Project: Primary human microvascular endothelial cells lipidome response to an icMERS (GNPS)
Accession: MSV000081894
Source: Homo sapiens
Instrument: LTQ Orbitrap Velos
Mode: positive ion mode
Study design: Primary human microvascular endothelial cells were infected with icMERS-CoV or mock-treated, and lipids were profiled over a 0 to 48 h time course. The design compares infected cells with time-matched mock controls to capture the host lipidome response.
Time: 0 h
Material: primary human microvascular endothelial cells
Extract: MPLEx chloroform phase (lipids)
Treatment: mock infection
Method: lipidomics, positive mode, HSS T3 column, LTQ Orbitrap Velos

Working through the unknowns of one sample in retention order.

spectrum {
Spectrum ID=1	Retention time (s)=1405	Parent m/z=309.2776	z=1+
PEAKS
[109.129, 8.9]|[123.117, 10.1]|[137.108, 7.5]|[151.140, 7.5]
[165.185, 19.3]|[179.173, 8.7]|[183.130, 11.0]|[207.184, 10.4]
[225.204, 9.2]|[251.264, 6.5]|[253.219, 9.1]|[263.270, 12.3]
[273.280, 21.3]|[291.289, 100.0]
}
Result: Best ion formula, uncertain: C20H37O2+. Much of the strong signal is not assigned to this ion.

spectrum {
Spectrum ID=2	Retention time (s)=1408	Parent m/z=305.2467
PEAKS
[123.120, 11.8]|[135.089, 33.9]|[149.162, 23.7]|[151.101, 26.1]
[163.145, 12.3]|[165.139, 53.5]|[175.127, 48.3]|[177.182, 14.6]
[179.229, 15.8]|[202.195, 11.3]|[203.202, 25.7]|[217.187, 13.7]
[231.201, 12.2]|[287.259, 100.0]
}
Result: Best ion formula, uncertain: C20H33O2+. This scan alone may not settle the call. Much of the strong signal is not assigned to this ion.

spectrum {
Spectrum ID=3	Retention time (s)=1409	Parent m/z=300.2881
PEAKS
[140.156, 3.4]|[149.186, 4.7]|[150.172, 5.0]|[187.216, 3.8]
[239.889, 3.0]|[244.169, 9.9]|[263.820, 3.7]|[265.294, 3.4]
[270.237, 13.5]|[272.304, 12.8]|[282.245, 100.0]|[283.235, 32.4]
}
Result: Best ion formula, uncertain: C18H38NO2+. Much of the strong signal is not assigned to this ion.

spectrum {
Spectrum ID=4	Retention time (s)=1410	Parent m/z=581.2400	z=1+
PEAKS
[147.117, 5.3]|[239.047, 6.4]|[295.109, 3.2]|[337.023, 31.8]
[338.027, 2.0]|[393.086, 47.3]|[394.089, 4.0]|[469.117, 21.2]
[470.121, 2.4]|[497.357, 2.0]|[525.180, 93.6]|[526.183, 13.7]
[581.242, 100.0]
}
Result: Mass differences fit C4H8 to 525.180. Fragments with one fitting formula: 147.117 C11H15+. Ranked ion formulas (unconfirmed): C23H42NaO15+ (score 0.25, explains 90%). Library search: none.

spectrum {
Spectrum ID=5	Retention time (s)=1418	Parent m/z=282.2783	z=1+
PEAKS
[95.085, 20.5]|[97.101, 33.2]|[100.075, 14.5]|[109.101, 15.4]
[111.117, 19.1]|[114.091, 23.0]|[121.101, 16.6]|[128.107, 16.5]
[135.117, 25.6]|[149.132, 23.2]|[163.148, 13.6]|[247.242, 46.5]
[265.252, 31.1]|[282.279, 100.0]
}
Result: A weak lead: FA 18:1 amide, C18H35NO, [M+H]+. (p = 0.53).
Annotated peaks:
95.085 = C7H11+
97.101 = C7H13+
100.075 = C5H10NO+
109.101 = C8H13+
111.117 = C8H15+
114.091 = C6H12NO+
121.101 = C9H13+
128.107 = C7H14NO+
135.117 = C10H15+
149.132 = C11H17+
247.242 = C18H31+ (loss of H2O + NH3)
265.252 = C18H33O+ (loss of NH3)
282.279 = C18H36NO+ (precursor)

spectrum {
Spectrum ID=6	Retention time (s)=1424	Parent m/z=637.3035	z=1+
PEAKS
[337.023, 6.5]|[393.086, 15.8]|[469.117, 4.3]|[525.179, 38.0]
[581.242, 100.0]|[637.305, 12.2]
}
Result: Best ion formula, uncertain: C33H51O8P2+. Another ion of the same compound would help confirm this. (p = 0.68).
Annotated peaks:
337.023 = C11H15O8P2+
393.086 = C15H23O8P2+
469.117 = C21H27O8P2+
525.179 = C25H35O8P2+
581.242 = C29H43O8P2+ (loss of C4H8)
637.305 = C33H51O8P2+ (precursor)

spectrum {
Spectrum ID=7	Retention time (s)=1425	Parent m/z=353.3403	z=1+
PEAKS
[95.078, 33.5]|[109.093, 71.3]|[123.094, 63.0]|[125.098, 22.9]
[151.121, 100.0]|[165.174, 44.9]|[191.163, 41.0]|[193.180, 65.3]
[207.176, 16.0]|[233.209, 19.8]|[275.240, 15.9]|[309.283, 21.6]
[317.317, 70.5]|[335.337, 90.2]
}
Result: Composition C23H45O2+; not identified further. This scan alone may not settle the call. Much of the strong signal is not assigned to this ion.

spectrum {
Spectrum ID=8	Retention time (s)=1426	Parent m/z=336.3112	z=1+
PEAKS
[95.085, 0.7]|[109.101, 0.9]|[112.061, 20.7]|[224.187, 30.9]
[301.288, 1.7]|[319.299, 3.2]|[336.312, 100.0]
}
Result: Tentatively CC(C)(C)CC(C)(C)Nc1ncnc(NC(C)(C)CC(C)(C)C)n1 (C19H37N5, [M+H]+). Class: Triazines. (p = 0.53).
Chance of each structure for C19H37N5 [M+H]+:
CC(C)(C)CC(C)(C)Nc1ncnc(NC(C)(C)CC(C)(C)C)n1 (0.53)
2-N,4-N-bis(2-ethylhexyl)-1,3,5-triazine-2,4-diamine, CCCCC(CC)CNc1ncnc(NCC(CC)CCCC)n1 (0.06)
CCC(C)(C)C(C)(C)Nc1ncnc(NC(C)(C)C(C)(C)CC)n1 (0.04)
other (0.37)
Annotated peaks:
224.187 = C11H22N5+
336.312 = C19H38N5+ (precursor)

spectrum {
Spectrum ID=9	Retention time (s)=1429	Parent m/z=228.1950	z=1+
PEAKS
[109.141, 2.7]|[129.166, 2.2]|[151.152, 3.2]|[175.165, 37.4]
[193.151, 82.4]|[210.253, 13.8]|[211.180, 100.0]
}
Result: Best ion formula, uncertain: C13H26NO2+. This scan alone may not settle the call. Much of the strong signal is not assigned to this ion.

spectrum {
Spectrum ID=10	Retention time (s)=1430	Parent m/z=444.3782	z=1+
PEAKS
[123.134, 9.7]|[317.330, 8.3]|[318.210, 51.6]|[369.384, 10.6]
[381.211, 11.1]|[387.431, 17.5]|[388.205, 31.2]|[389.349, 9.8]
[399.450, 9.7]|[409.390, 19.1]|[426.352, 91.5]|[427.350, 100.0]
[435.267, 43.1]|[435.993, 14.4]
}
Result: Best ion formula, uncertain: C24H50N3O4+. Much of the strong signal is not assigned to this ion.

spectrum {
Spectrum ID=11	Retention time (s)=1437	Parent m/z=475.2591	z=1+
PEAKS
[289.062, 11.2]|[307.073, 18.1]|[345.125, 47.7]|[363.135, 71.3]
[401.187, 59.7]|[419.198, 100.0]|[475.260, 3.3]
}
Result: Mass differences fit C4H8 to 419.198. Ranked ion formulas (unconfirmed): C27H40O5P+ (score 0.57, explains 100%). If right, neutral C27H39O5P, [M+H]+. Assuming C27H40O5P+: fragment formulas: 419.198 C23H32O5P+, 401.187 C23H30O4P+, 363.135 C19H24O5P+, 345.125 C19H22O4P+, 307.073 C15H16O5P+, 289.062 C15H14O4P+. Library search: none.

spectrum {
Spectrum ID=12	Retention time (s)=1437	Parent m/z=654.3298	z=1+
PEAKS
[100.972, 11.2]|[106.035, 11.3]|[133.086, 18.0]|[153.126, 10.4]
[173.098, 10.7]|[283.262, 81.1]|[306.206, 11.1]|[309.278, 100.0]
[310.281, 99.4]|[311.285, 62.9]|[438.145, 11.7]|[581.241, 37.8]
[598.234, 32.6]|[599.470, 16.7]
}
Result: C33H54NO8P2+; most likely C33H50O8P2 as [M+NH4]+. No structure assigned. This scan alone may not settle the call. (p = 0.75).
Chance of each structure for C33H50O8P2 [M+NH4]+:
CC(C)(C)c1ccc(OP2(=O)OCC3(CO2)COP(=O)(Oc2ccc(C(C)(C)C)cc2C(C)(C)C)OC3)c(C(C)(C)C)c1 (0.28)
other (0.72)
Annotated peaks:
153.126 = C10H17O+
283.262 = C18H35O2+
306.206 = C18H28NO3+
309.278 = C20H37O2+
438.145 = C17H30NO8P2+
581.241 = C29H43O8P2+ (loss of C4H11N)

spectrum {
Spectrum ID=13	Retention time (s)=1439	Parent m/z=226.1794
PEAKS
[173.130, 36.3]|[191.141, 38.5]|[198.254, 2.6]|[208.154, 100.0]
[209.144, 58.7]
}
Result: Composition C13H24NO2+; not identified further. This scan alone may not settle the call. Much of the strong signal is not assigned to this ion.

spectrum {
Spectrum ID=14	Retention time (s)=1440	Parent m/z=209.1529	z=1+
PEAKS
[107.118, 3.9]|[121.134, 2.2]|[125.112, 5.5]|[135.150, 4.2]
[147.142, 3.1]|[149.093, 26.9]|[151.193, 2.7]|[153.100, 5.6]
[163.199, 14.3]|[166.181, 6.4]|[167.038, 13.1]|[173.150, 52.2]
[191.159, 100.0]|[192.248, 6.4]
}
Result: Composition C13H21O2+; not identified further. This scan alone may not settle the call. Much of the strong signal is not assigned to this ion.

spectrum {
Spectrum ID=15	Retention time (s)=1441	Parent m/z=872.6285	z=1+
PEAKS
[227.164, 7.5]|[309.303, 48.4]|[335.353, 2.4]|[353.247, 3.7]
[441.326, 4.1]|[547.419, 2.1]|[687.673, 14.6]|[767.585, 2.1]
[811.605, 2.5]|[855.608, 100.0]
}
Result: Composition C44H90NO15+; not identified further. This scan alone may not settle the call.

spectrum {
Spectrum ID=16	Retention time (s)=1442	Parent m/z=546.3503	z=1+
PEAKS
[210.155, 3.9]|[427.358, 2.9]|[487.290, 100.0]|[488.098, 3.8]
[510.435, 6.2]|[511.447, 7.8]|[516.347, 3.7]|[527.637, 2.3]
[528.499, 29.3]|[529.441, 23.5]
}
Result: Composition C26H54NNaO7P+; not identified further. This scan alone may not settle the call. Much of the strong signal is not assigned to this ion.

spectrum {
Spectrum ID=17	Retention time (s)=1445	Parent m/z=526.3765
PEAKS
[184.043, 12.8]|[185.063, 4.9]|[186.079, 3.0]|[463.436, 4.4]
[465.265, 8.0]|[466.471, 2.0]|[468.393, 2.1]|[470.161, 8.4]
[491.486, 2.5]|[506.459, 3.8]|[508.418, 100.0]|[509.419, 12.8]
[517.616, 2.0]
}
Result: Best ion formula, uncertain: C26H55NO7P+. What was isolated is the M+2 isotope of that ion.

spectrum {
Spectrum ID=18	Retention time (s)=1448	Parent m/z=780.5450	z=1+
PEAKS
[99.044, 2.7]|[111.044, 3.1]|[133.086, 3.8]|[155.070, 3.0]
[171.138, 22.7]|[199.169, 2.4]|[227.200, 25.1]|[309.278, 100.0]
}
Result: C40H78NO13+; most likely C40H74O13 as [M+NH4]+. No structure assigned. (p = 0.83).
Chance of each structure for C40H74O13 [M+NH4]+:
CCCCCCCCC=CCCCCCCCC(=O)OCCOCCOCCOCCOCCOCCOCCOCCOC(=O)CCCCC(=O)O (in silico) (0.19)
other (0.81)
Annotated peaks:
171.138 = C10H19O2+
227.200 = C14H27O2+
309.278 = C20H37O2+

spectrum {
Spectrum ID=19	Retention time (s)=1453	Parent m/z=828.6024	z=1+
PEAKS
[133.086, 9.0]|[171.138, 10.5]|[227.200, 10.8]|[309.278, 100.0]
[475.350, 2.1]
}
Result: [M+NH4]+ of C42H82O14; a weak lead is CCCCCCCCC=CCCCCCCCC(=O)OCCOCCOCCOCCOCCOCCOCCOCCOCCOCCOCCOCCO or something close to it. (p = 0.51).
Chance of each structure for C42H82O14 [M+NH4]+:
CCCCCCCCC=CCCCCCCCC(=O)OCCOCCOCCOCCOCCOCCOCCOCCOCCOCCOCCOCCO (0.45)
CCCCCCCCC=CCCCCCCCC(=O)C(O)COCCOCCOCCOCCOCCOCCOCCOCCOCCOCCOCCO (0.13)
other (0.42)
Annotated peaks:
133.086 = C6H13O3+
171.138 = C10H19O2+
227.200 = C14H27O2+
309.278 = C20H37O2+

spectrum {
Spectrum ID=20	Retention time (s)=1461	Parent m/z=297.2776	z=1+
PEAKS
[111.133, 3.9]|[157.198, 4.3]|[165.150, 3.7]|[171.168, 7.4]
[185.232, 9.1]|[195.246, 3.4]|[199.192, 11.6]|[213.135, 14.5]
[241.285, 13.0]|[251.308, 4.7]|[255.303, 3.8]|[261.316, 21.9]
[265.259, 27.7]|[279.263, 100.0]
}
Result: Best ion formula, uncertain: C19H37O2+. Much of the strong signal is not assigned to this ion.

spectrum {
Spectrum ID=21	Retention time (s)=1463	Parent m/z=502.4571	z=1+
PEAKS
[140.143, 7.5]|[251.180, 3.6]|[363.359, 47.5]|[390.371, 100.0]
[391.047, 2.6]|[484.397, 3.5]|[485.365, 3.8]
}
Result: Fragments with one fitting formula: 140.143 C9H18N+. Ranked ion formulas (unconfirmed): C33H60NO2+ (score 0.49, explains 76%). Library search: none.

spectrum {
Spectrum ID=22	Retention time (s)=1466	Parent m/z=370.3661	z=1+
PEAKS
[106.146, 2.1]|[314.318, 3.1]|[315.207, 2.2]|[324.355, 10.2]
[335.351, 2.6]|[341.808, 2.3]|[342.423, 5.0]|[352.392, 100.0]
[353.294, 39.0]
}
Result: Composition C23H48NO2+; not identified further. This scan alone may not settle the call. Much of the strong signal is not assigned to this ion.

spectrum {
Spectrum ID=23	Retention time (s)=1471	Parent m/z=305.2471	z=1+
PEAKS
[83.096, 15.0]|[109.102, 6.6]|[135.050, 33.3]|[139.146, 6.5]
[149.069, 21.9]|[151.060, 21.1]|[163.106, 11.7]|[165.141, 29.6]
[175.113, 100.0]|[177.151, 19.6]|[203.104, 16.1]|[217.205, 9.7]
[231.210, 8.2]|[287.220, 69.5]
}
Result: Composition C20H33O2+; not identified further. This scan alone may not settle the call. Much of the strong signal is not assigned to this ion.

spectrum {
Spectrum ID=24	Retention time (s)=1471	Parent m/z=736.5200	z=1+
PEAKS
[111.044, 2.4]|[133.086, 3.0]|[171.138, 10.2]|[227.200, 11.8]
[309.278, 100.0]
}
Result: C38H74NO12+; most likely C38H70O12 as [M+NH4]+. No structure assigned. (p = 0.76).
Chance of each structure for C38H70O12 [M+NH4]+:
CCCCCCCCC=CCCCCCCCC(=O)OCCOCCOCCOCCOCCOCCOCCOC(=O)CCCCC(=O)O (in silico) (0.20)
other (0.80)
Annotated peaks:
171.138 = C10H19O2+
227.200 = C14H27O2+
309.278 = C20H37O2+

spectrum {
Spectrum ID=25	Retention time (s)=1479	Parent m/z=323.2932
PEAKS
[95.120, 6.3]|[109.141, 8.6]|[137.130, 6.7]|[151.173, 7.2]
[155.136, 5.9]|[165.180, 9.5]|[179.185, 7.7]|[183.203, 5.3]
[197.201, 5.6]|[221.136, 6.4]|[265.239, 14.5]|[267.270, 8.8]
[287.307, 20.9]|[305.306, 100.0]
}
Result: Best ion formula, uncertain: C21H39O2+. This scan alone may not settle the call. Much of the strong signal is not assigned to this ion.

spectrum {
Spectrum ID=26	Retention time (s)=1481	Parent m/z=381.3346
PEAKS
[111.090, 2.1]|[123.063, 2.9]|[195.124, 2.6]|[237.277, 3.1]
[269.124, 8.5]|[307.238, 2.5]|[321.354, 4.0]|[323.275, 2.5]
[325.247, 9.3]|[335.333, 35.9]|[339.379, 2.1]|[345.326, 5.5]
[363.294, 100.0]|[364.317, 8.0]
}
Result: Composition C24H45O3+; not identified further. This scan alone may not settle the call. Much of the strong signal is not assigned to this ion.

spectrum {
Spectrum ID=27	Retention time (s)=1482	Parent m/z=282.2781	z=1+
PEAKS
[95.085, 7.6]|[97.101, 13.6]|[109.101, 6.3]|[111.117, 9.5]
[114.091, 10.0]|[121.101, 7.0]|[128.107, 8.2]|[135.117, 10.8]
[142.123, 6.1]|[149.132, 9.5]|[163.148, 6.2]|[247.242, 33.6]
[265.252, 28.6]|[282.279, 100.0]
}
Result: A weak lead: FA 18:1 amide, C18H35NO, [M+H]+. (p = 0.53).
Annotated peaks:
95.085 = C7H11+
97.101 = C7H13+
109.101 = C8H13+
111.117 = C8H15+
114.091 = C6H12NO+
121.101 = C9H13+
128.107 = C7H14NO+
135.117 = C10H15+
142.123 = C8H16NO+
149.132 = C11H17+
247.242 = C18H31+ (loss of H2O + NH3)
265.252 = C18H33O+ (loss of NH3)
282.279 = C18H36NO+ (precursor)

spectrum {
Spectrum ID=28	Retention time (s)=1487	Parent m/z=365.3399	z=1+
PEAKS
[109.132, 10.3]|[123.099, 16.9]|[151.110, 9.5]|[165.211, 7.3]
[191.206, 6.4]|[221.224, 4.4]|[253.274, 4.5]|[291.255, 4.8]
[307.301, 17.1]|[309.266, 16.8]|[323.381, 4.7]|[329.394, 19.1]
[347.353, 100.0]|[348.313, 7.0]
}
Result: Composition C24H45O2+; not identified further. This scan alone may not settle the call. Much of the strong signal is not assigned to this ion.

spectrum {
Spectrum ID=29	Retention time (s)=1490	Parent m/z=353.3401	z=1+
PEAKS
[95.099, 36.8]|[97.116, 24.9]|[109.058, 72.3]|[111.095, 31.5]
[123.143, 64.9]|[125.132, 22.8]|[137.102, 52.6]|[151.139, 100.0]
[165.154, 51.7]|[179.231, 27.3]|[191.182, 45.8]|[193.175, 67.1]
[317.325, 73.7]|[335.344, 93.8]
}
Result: Composition C23H45O2+; not identified further. This scan alone may not settle the call. Much of the strong signal is not assigned to this ion.
